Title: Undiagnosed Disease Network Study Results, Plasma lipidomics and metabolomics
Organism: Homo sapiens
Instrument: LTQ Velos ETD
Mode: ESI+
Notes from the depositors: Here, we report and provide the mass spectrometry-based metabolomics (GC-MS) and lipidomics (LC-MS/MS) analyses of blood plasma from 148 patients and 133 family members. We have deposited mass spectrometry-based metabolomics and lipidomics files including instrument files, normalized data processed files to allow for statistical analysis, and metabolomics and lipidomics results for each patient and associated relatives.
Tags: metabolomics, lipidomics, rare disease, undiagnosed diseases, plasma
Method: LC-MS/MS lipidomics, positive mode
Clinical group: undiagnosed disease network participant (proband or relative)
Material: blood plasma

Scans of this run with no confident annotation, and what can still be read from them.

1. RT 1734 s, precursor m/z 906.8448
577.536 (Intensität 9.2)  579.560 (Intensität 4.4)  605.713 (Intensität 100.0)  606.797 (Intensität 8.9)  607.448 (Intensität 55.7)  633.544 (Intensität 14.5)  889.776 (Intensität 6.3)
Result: Ion formula probably C57H112NO6+.

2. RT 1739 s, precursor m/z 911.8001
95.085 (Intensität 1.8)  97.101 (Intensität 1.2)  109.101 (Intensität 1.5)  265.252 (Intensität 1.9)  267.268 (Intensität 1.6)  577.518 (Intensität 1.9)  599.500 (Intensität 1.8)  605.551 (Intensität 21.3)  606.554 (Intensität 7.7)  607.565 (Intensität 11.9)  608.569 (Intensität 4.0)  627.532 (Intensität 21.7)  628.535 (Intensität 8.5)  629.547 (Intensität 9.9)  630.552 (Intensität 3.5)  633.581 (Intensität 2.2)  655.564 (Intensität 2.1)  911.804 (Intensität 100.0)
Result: Likely formula C57H108O6 ([M+Na]+, ion C57H108NaO6+). Confidence 0.87.
Fragment ions: 911.804 C57H108NaO6+ precursor; 655.564 C41H76NaO4+; 633.581 C41H77O4+; 627.532 C39H72NaO4+; 607.565 C39H75O4+; 605.551 C39H73O4+; 599.500 C37H68NaO4+; 577.518 C37H69O4+; 267.268 C18H35O+; 265.252 C18H33O+; 109.101 C8H13+; 97.101 C7H13+; 95.085 C7H11+

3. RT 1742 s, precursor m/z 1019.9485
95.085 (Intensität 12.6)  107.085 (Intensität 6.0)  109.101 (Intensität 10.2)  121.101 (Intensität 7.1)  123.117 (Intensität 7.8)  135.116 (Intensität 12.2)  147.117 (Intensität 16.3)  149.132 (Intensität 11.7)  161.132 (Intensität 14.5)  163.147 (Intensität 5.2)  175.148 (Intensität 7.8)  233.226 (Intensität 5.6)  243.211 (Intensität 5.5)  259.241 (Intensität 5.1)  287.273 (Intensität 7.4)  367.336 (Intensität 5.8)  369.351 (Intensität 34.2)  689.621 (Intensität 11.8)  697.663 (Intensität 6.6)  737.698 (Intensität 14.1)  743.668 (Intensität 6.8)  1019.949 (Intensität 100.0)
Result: Likely formula C72H122O2 ([M+H]+, ion C72H123O2+). A better scan would help confirm this. Confidence 0.71.
Ranked candidates for C72H122O2 [M+H]+: CC(C)CCCC(C)C1CCC2C3CC=C4CC(CCCCCCCCC=CCCCCCCCC(=O)OC5CCC6(C)C(=CCC7C6CCC6(C)C(C(C)CCCC(C)C)CCC76)C5)CCC4(C)C3CCC12C (0.25); not listed (0.75)
Fragment ions: 1019.949 C72H123O2+ precursor; 743.668 C52H87O2+; 697.663 C51H85+; 689.621 C48H81O2+; 369.351 C27H45+; 367.336 C27H43+; 287.273 C21H35+; 259.241 C19H31+; 233.226 C17H29+; 175.148 C13H19+; 163.147 C12H19+; 161.132 C12H17+; 149.132 C11H17+; 147.117 C11H15+; 135.116 C10H15+; 123.117 C9H15+; 121.101 C9H13+; 109.101 C8H13+; 107.085 C8H11+; 95.085 C7H11+

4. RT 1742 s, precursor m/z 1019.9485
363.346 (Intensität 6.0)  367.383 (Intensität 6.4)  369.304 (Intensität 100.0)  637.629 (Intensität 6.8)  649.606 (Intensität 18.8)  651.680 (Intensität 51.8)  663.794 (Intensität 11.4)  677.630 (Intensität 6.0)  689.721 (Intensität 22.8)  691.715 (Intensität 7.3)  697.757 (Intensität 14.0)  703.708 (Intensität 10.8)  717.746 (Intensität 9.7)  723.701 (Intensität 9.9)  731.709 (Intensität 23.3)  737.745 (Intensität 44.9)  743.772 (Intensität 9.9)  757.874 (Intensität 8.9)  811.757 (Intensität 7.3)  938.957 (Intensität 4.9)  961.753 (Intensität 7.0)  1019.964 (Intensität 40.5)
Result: Ion formula probably C72H123O2+. A better scan would help confirm this.

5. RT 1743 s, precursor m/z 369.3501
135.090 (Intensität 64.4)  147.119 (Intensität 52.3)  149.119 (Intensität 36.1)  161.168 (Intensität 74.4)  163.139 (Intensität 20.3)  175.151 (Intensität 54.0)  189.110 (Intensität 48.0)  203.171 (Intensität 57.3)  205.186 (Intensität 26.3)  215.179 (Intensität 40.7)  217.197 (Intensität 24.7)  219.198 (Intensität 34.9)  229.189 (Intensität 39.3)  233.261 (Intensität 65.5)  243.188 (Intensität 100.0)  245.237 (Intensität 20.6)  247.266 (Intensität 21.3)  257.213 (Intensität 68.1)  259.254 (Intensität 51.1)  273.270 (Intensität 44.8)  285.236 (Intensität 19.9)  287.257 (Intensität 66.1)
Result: Ion formula probably C27H45+. A better scan would help confirm this. Much of the strong signal is not assigned to this ion.

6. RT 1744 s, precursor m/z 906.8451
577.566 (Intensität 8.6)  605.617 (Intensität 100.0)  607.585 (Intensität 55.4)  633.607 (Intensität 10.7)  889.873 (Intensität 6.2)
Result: Ion formula probably C57H112NO6+. A better scan would help confirm this. Much of the strong signal is not assigned to this ion.

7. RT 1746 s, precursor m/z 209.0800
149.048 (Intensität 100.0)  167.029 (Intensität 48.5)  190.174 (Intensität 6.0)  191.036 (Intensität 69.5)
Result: Ion formula probably C11H13O4+. A better scan would help confirm this. Much of the strong signal is not assigned to this ion.

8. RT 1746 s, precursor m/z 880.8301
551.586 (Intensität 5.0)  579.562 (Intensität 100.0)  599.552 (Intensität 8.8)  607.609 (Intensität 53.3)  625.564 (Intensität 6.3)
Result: Ion formula C55H110NO6+; adduct and structure open. A better scan would help confirm this.

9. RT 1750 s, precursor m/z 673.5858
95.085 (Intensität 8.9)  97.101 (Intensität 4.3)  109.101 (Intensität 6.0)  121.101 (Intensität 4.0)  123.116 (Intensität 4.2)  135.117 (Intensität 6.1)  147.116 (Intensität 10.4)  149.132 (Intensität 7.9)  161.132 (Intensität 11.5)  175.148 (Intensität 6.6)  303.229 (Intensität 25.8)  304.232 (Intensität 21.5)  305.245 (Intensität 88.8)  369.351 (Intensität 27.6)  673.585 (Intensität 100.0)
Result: Ion formula probably C45H78NaO2+. A better scan would help confirm this. Confidence 0.65.
Fragment ions: 673.585 C45H78NaO2+ precursor; 369.351 C27H45+; 305.245 C18H34NaO2+; 303.229 C18H32NaO2+; 175.148 C13H19+; 161.132 C12H17+; 149.132 C11H17+; 147.116 C11H15+; 135.117 C10H15+; 123.116 C9H15+; 121.101 C9H13+; 109.101 C8H13+; 97.101 C7H13+; 95.085 C7H11+

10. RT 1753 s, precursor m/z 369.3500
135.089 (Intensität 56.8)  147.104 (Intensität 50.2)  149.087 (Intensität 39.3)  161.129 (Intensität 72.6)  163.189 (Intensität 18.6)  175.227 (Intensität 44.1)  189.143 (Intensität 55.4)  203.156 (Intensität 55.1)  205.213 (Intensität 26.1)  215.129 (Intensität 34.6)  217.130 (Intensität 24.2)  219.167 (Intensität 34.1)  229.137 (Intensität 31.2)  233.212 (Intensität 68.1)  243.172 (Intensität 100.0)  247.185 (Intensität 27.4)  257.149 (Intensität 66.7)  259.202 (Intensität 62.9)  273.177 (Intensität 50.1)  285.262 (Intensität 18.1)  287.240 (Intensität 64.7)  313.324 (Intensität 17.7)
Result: Ion formula C27H45+; adduct and structure open. A better scan would help confirm this. Much of the strong signal is not assigned to this ion.

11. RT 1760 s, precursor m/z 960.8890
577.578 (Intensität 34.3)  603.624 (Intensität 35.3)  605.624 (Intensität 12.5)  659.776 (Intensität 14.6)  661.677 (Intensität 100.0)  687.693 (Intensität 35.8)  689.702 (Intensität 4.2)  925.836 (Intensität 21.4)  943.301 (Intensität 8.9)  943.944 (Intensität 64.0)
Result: Ion formula C61H118NO6+; adduct and structure open. A better scan would help confirm this.

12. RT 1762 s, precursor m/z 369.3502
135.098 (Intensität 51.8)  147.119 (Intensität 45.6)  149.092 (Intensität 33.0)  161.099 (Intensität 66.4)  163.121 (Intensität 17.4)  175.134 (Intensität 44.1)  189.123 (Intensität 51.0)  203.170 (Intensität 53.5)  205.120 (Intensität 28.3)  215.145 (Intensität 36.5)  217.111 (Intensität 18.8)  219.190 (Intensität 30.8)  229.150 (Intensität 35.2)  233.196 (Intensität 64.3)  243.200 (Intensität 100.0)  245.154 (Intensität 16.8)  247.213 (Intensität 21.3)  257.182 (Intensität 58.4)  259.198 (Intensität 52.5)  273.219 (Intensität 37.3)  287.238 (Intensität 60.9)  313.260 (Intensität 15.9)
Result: Ion formula C27H45+; adduct and structure open. A better scan would help confirm this. Much of the strong signal is not assigned to this ion.

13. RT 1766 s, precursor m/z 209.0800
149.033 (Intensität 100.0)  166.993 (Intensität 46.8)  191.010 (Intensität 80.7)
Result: Ion formula probably C11H13O4+. Much of the strong signal is not assigned to this ion.

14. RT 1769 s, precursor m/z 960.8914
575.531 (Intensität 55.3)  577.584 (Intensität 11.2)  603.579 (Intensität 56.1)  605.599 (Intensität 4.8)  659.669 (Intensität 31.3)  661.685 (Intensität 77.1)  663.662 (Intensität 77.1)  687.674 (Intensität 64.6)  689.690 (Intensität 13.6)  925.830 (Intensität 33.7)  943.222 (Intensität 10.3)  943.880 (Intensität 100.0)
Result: Ion formula probably C61H118NO6+.

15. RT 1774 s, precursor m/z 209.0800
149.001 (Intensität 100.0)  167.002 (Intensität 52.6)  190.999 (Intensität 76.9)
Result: Ion formula probably C11H13O4+. A better scan would help confirm this. Much of the strong signal is not assigned to this ion.
